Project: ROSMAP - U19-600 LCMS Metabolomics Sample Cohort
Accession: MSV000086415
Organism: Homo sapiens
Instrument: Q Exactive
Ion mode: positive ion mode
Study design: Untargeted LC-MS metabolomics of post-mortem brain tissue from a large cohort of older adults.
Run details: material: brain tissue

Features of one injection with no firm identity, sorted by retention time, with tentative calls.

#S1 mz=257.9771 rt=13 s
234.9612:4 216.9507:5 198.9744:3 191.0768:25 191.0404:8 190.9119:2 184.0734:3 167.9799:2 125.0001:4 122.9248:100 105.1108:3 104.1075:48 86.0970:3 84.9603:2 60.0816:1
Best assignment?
Reads as inorganic or metal-containing ion. This scan alone may not settle the call. Confidence 0.78.

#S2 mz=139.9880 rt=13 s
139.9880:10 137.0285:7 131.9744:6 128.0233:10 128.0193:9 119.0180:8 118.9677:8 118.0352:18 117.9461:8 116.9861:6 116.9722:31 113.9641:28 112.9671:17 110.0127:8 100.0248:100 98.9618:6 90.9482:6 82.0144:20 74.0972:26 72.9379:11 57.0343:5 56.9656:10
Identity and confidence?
Reads as inorganic or metal-containing ion. Confidence 0.80.

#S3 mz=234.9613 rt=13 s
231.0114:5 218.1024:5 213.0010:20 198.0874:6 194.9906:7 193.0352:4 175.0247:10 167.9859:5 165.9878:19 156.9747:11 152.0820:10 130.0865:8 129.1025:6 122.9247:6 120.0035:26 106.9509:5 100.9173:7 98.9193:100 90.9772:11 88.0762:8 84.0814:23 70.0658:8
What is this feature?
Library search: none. Formula: undetermined.

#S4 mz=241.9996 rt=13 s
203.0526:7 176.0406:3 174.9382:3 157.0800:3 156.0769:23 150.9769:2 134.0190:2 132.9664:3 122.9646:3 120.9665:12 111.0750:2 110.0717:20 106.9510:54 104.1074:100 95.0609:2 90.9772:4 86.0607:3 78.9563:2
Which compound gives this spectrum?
Reads as inorganic or metal-containing ion. This scan alone may not settle the call. Confidence 0.78.

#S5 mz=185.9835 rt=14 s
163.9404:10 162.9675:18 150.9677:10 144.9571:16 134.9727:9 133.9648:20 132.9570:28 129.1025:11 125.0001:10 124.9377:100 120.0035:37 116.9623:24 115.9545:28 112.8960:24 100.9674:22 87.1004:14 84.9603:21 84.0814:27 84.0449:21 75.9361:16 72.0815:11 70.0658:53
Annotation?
Reads as inorganic or metal-containing ion. Confidence 0.80.

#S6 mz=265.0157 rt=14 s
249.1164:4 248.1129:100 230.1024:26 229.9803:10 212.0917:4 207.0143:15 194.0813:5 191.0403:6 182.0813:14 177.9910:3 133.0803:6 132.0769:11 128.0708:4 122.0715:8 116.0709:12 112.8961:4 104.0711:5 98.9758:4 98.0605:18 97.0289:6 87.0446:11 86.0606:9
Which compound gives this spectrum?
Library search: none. Formula: undetermined. Small ions: 97.0289 C5H5O2+.

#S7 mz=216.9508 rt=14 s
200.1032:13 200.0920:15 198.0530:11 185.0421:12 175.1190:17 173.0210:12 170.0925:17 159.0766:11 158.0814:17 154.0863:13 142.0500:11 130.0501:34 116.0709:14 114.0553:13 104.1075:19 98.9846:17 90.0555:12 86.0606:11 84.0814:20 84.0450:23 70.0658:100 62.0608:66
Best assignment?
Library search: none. Formula: undetermined.

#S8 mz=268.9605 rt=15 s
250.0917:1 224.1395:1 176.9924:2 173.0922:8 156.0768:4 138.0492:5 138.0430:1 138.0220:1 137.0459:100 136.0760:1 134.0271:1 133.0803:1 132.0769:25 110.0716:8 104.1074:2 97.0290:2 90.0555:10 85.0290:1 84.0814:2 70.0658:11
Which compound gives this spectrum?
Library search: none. Formula: undetermined.
